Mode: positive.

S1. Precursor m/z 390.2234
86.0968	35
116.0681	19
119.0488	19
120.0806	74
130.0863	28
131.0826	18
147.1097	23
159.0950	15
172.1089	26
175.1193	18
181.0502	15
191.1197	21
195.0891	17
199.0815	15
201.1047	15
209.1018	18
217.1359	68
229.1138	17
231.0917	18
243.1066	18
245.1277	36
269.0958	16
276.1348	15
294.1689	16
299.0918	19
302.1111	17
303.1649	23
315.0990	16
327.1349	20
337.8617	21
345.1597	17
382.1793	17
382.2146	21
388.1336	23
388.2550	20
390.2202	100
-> Fragments with one fitting formula: 116.0681 C5H10NO2+, 86.0968 C5H12N+. Often a marker: 86.0968 (leucine or isoleucine immonium); isomers are possible. No formula scored well. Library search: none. Observed at 3.2 min.

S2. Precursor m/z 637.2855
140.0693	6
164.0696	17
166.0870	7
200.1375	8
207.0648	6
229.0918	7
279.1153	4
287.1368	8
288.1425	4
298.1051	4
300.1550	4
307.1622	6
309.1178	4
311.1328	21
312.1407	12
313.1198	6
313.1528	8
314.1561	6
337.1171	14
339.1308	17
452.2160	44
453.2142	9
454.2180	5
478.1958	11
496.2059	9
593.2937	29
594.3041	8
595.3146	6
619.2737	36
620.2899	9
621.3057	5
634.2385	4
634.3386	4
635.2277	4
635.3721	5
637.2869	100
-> Likely formula C33H40N4O9 ([M+H]+, ion C33H41N4O9+). Confidence 0.87. Observed at 3.2 min.
Structure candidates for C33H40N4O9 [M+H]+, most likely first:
CC1=C(CCC(=O)O)C(=Cc2[nH]c(CC3NC(=O)C(C(O)CO)=C3C)c(C)c2CCC(=O)O)N=C1C=C1NC(=O)C(C)=C1CCO (in silico) 6%
Cc1c(C=O)[nH]c(Cc2[nH]c3c(c2C)C(=O)C(C(=O)O)C3c2[nH]c(CC3NC(=O)C(CO)C3C)c(C)c2CCC(=O)O)c1CCO (in silico) 4%
not listed 90%
Peak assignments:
140.0693 C7H10NO2+
164.0696 C9H10NO2+
166.0870 C9H12NO2+
200.1375 C9H18N3O2+
313.1528 C18H21N2O3+
593.2937 C32H41N4O7+ (loss of CO2)
619.2737 C33H39N4O8+ (loss of H2O)
637.2869 precursor

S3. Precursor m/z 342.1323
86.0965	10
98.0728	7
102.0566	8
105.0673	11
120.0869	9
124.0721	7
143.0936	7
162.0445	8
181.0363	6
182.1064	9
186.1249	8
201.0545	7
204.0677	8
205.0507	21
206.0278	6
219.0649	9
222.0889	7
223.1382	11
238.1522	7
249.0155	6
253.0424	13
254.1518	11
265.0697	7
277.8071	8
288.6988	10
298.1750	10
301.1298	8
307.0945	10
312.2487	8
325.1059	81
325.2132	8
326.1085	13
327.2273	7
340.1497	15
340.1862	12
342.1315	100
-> Best ion formula, uncertain: C19H20NO5+. Confidence 0.54. Observed at 3.2 min.
Peak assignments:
86.0965 C5H12N+
186.1249 C13H16N+
201.0545 C12H9O3+
219.0649 C12H11O4+
222.0889 C15H12NO+
254.1518 C17H20NO+ (loss of C2O4)
307.0945 C19H15O4+ (loss of H2O + NH3)
325.1059 C19H17O5+ (loss of NH3)
342.1315 precursor

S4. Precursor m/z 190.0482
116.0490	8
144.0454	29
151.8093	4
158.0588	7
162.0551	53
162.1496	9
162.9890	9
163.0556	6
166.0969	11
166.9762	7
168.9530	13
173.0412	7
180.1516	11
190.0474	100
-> Likely formula C10H7NO3 ([M+H]+, ion C10H8NO3+). This scan alone may not settle the call. Confidence 0.92. Observed at 3.2 min.
Structure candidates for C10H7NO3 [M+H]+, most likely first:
Kynurenic acid, O=C(O)c1cc(=O)c2ccccc2[nH]1 28%
8-hydroxy-2-quinolinecarboxylic acid, O=C(O)c1ccc2cccc(O)c2n1 8%
not listed 64%
Peak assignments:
116.0490 C8H6N+ (loss of C2H2O3)
144.0454 C9H6NO+ (loss of CH2O2)
162.0551 C9H8NO2+ (loss of CO)
190.0474 precursor

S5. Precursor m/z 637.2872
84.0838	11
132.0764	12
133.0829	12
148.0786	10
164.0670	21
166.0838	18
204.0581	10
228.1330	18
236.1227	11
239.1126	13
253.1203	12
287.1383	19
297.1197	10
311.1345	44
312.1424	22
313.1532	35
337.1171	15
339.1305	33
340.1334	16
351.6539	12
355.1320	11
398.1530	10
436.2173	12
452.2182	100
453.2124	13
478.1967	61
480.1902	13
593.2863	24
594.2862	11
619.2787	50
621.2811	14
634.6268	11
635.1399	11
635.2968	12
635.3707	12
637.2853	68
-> Likely formula C33H40N4O9 ([M+H]+, ion C33H41N4O9+). Confidence 0.86. Observed at 3.2 min.
Structure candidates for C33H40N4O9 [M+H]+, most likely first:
CC1=C(CCC(=O)O)C(=Cc2[nH]c(CC3NC(=O)C(C(O)CO)=C3C)c(C)c2CCC(=O)O)N=C1C=C1NC(=O)C(C)=C1CCO (in silico) 6%
Cc1c(C=O)[nH]c(Cc2[nH]c3c(c2C)C(=O)C(C(=O)O)C3c2[nH]c(CC3NC(=O)C(CO)C3C)c(C)c2CCC(=O)O)c1CCO (in silico) 4%
not listed 90%
Peak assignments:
132.0764 C4H10N3O2+
204.0581 C6H10N3O5+
228.1330 C10H18N3O3+
236.1227 C8H18N3O5+
253.1203 C17H17O2+
312.1424 C15H22NO6+
313.1532 C18H21N2O3+
355.1320 C24H19O3+
619.2787 C33H39N4O8+ (loss of H2O)
637.2853 precursor

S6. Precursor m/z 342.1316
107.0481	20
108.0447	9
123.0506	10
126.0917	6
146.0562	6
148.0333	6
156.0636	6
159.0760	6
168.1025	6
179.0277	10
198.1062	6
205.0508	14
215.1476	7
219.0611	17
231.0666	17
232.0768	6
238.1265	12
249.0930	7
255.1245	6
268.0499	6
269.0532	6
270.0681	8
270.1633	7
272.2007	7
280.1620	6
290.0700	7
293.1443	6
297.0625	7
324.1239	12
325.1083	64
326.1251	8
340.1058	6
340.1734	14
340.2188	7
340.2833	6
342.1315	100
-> Best ion formula, uncertain: C19H20NO5+. Confidence 0.68. Observed at 3.2 min.
Peak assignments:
107.0481 C7H7O+
108.0447 C6H6NO+
126.0917 C7H12NO+
156.0636 C7H10NO3+
168.1025 C9H14NO2+
232.0768 C16H10NO+
324.1239 C19H18NO4+ (loss of H2O)
325.1083 C19H17O5+ (loss of NH3)
342.1315 precursor

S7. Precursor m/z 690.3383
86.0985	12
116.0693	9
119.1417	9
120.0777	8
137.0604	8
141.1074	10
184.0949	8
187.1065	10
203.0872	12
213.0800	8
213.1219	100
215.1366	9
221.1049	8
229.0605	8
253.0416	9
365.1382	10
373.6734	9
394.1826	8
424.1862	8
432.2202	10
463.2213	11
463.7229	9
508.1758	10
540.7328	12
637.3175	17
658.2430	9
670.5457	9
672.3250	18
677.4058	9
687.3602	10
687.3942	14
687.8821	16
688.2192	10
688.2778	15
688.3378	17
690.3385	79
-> Precursor loses H2O to 672.3250. Fragments with one fitting formula: 116.0693 C5H10NO2+. No formula scored well. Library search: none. Observed at 3.2 min.

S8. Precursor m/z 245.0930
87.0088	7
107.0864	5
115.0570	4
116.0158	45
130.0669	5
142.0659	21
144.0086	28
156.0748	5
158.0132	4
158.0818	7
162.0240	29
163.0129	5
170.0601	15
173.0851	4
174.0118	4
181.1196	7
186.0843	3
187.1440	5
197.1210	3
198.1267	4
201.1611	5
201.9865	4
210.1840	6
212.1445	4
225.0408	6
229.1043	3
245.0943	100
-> Likely formula C10H16N2O3S ([M+H]+, ion C10H17N2O3S+). Likely class: Carboxylic acids and derivatives. This scan alone may not settle the call. Confidence 0.80. Observed at 3.2 min.
Peak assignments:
87.0088 C3H3O3+
107.0864 C8H11+
115.0570 C6H11S+
116.0158 C4H6NOS+
130.0669 C6H12NS+
158.0818 C7H12NO3+ (loss of C3H5NS)
245.0943 precursor

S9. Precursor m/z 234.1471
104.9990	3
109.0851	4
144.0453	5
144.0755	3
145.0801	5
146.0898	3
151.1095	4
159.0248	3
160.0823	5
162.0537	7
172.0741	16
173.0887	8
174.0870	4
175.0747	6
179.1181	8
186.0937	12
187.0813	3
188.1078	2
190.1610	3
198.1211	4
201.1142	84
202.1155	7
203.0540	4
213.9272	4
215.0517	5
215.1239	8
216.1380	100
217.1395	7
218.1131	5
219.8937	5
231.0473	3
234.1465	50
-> The ion is C14H20NO2+. Likely class: Indoles and derivatives. This scan alone may not settle the call. Confidence 0.98. Observed at 3.2 min.
Peak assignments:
162.0537 C9H8NO2+ (loss of C5H12)
172.0741 C11H10NO+ (loss of C3H10O)
175.0747 C11H11O2+ (loss of C3H9N)
216.1380 C14H18NO+ (loss of H2O)
234.1465 precursor

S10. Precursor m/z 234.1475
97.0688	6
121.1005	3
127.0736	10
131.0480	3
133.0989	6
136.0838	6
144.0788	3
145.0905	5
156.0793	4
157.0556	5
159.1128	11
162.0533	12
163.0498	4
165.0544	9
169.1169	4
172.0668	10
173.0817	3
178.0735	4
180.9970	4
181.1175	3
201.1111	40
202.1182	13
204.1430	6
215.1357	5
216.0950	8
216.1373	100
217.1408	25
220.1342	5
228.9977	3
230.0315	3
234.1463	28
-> The ion is C14H20NO2+. This scan alone may not settle the call. Confidence 0.98. Observed at 3.3 min.
Peak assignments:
127.0736 C7H11O2+
133.0989 C10H13+
156.0793 C11H10N+ (loss of C3H10O2)
162.0533 C9H8NO2+ (loss of C5H12)
216.1373 C14H18NO+ (loss of H2O)
220.1342 C13H18NO2+ (loss of CH2)
234.1463 precursor

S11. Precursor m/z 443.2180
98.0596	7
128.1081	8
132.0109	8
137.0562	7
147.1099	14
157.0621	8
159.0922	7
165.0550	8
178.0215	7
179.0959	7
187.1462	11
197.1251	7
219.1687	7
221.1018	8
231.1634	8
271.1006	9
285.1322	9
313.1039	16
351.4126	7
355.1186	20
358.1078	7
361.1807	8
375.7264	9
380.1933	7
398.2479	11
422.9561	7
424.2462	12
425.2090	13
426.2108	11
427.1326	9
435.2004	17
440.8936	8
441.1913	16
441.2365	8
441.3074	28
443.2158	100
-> Precursor loses H2O to 425.2090. Fragments with one fitting formula: 128.1081 C7H14NO+. No formula scored well. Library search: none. Observed at 3.3 min.

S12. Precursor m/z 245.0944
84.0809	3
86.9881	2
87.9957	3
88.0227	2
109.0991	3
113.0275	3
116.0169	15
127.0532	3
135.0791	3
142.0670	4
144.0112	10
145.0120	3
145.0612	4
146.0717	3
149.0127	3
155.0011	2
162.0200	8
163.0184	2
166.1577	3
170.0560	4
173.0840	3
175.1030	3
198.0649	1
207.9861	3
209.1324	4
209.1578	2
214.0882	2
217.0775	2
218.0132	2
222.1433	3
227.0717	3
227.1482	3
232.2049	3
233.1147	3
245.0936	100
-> Likely formula C10H16N2O3S ([M+H]+, ion C10H17N2O3S+). Likely class: Carboxylic acids and derivatives. This scan alone may not settle the call. Confidence 0.80. Observed at 3.3 min.
Peak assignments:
84.0809 C5H10N+
86.9881 C3H3OS+
88.0227 C3H6NS+
109.0991 C8H13+
116.0169 C4H6NOS+
127.0532 C10H7+
135.0791 C9H11O+
142.0670 C7H12NS+
144.0112 C5H6NO2S+
145.0612 C5H9N2O3+
162.0200 C5H8NO3S+ (loss of C5H9N)
245.0936 precursor

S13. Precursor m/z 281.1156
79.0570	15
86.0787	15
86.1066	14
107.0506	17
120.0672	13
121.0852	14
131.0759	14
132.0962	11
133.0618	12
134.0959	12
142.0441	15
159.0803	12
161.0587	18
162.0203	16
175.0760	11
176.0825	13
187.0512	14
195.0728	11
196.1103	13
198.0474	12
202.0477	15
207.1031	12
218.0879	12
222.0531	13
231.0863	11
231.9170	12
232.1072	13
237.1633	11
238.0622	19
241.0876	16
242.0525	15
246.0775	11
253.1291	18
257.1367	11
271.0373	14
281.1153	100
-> Best ion formula, uncertain: C18H17O3+. Observed at 3.3 min.

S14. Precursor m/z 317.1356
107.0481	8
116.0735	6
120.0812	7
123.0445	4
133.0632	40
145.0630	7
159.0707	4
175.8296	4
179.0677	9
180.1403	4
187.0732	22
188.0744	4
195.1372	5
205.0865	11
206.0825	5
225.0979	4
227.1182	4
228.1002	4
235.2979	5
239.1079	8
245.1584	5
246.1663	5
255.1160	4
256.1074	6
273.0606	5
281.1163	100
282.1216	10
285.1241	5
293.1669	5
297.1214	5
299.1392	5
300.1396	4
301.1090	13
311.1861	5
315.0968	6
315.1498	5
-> Best ion formula, uncertain: C18H21O5+. Confidence 0.57. Observed at 3.3 min.
Peak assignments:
107.0481 C7H7O+
123.0445 C7H7O2+
133.0632 C9H9O+
145.0630 C10H9O+
179.0677 C10H11O3+
187.0732 C12H11O2+
205.0865 C12H13O3+
239.1079 C16H15O2+ (loss of C2H6O3)
281.1163 C18H17O3+ (loss of 2 H2O)
301.1090 C17H17O5+ (loss of CH4)

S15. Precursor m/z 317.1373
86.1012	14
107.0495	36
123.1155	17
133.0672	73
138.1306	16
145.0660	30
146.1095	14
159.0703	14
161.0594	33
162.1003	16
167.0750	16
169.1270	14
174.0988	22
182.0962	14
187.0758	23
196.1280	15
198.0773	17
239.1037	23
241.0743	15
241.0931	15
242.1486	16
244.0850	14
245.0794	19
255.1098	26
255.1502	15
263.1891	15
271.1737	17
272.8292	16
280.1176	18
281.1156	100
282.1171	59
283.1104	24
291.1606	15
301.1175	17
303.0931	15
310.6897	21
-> Best ion formula, uncertain: C18H21O5+. Some main peaks are unassigned, so the spectrum may be mixed. Observed at 3.4 min.

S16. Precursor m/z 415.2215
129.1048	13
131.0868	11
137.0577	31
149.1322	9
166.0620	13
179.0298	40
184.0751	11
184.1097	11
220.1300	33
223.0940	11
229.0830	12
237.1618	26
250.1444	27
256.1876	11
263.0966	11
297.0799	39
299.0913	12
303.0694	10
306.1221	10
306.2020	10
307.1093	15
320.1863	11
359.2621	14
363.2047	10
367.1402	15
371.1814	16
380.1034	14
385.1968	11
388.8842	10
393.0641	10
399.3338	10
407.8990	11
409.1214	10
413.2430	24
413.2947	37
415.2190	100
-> The ion is C23H31N2O5+. This scan alone may not settle the call. Observed at 3.5 min.

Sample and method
Species: Mus musculus
Instrument: maXis
Preparation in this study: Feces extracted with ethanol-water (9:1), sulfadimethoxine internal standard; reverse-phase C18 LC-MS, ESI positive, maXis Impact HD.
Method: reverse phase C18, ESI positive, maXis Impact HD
Material: feces
Time: 6 months
Antibiotics: none
Strain: C57Bl/6
Treatment: normal chow diet
Extract: ethanol-water (9:1)
Study: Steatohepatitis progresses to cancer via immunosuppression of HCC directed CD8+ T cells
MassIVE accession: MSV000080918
